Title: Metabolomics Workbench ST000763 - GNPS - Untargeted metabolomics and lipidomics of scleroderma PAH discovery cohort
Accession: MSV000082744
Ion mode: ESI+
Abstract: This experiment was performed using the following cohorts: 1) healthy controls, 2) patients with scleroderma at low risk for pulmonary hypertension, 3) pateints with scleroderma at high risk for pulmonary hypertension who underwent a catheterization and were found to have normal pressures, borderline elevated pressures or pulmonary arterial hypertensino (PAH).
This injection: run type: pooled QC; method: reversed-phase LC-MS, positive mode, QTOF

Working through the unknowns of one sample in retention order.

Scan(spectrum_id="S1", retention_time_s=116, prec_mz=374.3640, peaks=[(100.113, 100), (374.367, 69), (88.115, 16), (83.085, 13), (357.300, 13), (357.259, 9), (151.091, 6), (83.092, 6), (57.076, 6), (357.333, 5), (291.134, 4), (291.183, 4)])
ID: Tentative composition C22H48NO3+. A better scan would help confirm this.
Peaks: m/z 83.085 C6H11+ | m/z 100.113 C6H14N+ | m/z 374.367 C22H48NO3+ precursor
Ranked candidates for C22H44O3 [M+NH4]+: Methyl 21-hydroxyheneicosanoate, COC(=O)CCCCCCCCCCCCCCCCCCCCO 0.08 | 22-hydroxydocosanoate, O=C(O)CCCCCCCCCCCCCCCCCCCCCO 0.05 | none of these 0.87

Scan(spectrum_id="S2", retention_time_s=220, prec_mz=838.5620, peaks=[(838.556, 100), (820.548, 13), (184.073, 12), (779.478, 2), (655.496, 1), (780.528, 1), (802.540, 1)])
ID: Ion C46H81NO10P+, likely [M+H]+ of C46H80NO10P; structure open.
Peaks: m/z 184.073 C5H15NO4P+ | m/z 802.540 C46H77NO8P+ (loss of 2 H2O) | m/z 820.548 C46H79NO9P+ (loss of H2O) | m/z 838.556 C46H81NO10P+ precursor

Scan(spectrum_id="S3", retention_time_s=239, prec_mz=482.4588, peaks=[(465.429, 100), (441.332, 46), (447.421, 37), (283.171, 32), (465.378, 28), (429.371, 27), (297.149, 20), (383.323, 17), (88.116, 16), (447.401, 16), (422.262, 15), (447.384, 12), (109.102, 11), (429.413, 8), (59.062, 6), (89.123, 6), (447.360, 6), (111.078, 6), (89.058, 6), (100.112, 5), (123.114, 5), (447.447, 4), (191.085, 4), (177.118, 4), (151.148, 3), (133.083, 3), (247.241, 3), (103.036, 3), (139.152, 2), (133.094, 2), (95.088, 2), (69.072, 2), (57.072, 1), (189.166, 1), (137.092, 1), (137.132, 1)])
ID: Neutral losses: H2O + NH3 to 447.421. By mass alone: 109.102 C8H13+, 100.112 C6H14N+.

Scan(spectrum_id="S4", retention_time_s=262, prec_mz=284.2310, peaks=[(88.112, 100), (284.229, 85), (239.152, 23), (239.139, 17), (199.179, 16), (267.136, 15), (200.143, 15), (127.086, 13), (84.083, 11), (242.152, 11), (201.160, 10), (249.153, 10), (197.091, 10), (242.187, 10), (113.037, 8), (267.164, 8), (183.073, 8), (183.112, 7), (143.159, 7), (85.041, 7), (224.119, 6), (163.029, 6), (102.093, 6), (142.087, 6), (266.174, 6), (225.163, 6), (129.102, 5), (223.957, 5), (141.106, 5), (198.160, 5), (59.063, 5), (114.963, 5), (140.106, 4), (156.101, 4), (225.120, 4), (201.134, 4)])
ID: By mass alone: 88.112 C5H14N+.

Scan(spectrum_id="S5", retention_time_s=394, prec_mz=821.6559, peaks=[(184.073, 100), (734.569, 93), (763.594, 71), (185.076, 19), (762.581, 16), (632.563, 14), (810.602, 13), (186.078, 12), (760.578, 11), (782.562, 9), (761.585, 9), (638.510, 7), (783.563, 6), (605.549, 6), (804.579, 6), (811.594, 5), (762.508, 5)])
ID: Tentatively the lipid SM 43:5;O2 (C48H89N2O6P, [M+H]+). A better scan would help confirm this.
Peaks: m/z 184.073 C5H15NO4P+ | m/z 734.569 C43H79N2O5P+• | m/z 760.578 C46H81O6P+• | m/z 761.585 C46H82O6P+ (loss of C2H8N2) | m/z 762.581 C45H81NO6P+ (loss of C3H9N)

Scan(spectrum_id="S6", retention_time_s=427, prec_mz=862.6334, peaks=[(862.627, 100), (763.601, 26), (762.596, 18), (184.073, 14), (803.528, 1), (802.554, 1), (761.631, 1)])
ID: Tentative composition C48H90NNaO8P+. Another ion of the same compound would help confirm this.

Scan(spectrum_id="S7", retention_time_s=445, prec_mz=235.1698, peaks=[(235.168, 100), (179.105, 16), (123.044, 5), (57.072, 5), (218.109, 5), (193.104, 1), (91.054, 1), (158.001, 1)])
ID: Tentative composition C15H23O2+. A better scan would help confirm this.

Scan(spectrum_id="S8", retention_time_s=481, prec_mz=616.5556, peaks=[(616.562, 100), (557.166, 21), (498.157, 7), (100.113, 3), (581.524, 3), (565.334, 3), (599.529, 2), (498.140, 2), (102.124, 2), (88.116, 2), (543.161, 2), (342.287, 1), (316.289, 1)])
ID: Neutral losses: NH3 to 599.529. By mass alone: 100.113 C6H14N+.

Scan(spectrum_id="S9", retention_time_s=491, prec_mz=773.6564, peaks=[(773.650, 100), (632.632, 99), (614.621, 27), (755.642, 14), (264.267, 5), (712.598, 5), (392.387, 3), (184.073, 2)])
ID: Tentatively the lipid PE-Cer 42:1;O2 (C44H89N2O6P, [M+H]+).
Peaks: m/z 264.267 C18H34N+ | m/z 614.621 C42H80NO+ | m/z 632.632 C42H82NO2+ | m/z 712.598 C42H83NO5P+ (loss of C2H7NO) | m/z 755.642 C44H88N2O5P+ (loss of H2O) | m/z 773.650 C44H90N2O6P+ precursor

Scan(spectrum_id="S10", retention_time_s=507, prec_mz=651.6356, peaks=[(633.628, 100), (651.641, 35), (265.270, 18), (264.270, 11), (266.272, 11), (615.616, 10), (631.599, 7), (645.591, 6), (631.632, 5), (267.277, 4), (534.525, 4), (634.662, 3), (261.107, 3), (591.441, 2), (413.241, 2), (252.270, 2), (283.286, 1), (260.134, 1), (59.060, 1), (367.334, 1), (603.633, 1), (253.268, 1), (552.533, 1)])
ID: Ion C41H83N2O3+, likely [M+NH4]+ of C41H79NO3; structure open. A better scan would help confirm this.
Peaks: m/z 615.616 C41H79N2O+ (loss of 2 H2O) | m/z 633.628 C41H81N2O2+ (loss of H2O) | m/z 651.641 C41H83N2O3+ precursor

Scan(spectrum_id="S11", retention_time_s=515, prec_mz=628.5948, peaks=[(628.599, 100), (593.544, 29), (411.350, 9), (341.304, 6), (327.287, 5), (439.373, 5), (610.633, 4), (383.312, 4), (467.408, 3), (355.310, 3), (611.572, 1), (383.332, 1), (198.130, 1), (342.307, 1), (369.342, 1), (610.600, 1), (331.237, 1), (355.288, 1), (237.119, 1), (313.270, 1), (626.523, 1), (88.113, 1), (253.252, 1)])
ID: The ion is C40H79NNaO2+. Another ion of the same compound would help confirm this.

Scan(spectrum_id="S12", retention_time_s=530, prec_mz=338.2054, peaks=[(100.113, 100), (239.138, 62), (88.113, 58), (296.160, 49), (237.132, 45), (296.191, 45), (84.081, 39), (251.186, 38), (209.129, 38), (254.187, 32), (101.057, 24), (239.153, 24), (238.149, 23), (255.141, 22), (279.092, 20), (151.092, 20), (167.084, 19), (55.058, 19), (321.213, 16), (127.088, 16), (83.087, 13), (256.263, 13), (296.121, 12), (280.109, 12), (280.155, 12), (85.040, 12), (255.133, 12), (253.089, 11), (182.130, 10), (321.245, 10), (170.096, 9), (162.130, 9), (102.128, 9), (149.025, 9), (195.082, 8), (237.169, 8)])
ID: Neutral losses: C3H6 to 296.160. By mass alone: 127.088 C6H11N2O+, 102.128 C6H16N+, 100.113 C6H14N+, 85.040 C3H5N2O+, 84.081 C5H10N+.

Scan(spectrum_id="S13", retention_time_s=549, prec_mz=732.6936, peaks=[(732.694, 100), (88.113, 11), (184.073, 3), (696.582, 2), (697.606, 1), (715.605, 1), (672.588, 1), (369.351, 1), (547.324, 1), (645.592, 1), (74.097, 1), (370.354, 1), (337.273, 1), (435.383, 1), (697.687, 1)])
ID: By mass alone: 88.113 C5H14N+, 74.097 C4H12N+.

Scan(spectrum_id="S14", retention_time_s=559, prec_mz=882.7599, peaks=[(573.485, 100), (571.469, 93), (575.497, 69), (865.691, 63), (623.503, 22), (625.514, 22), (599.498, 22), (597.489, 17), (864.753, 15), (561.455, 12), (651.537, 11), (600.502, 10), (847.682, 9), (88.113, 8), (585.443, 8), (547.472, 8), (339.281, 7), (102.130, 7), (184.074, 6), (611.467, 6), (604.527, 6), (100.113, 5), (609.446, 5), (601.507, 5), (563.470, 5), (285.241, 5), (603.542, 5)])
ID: Neutral losses: H2O to 864.753. By mass alone: 100.113 C6H14N+.

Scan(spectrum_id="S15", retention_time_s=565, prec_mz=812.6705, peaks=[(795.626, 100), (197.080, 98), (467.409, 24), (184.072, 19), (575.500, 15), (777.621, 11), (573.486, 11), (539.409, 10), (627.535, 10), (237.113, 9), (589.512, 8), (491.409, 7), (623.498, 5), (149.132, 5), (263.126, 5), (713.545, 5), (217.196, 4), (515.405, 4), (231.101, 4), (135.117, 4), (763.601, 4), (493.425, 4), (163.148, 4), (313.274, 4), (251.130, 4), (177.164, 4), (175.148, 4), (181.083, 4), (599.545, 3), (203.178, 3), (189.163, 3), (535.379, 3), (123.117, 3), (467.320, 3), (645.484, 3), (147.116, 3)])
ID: Tentative composition C51H90NO6+. A better scan would help confirm this.
Peaks: m/z 149.132 C11H17+ | m/z 184.072 C9H12O4+• | m/z 197.080 C10H13O4+ | m/z 217.196 C16H25+ | m/z 231.101 C14H15O3+ | m/z 237.113 C13H17O4+ | m/z 467.409 C29H55O4+ | m/z 491.409 C31H55O4+ | m/z 539.409 C35H55O4+ | m/z 573.486 C37H65O4+ | m/z 575.500 C37H67O4+ | m/z 627.535 C41H71O4+

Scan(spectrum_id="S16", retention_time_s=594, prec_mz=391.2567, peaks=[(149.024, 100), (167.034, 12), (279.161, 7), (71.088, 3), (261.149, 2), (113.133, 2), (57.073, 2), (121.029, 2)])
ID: Tentative formulas, best first: C22H35N2O4+ (score 0.22, explains 87%).
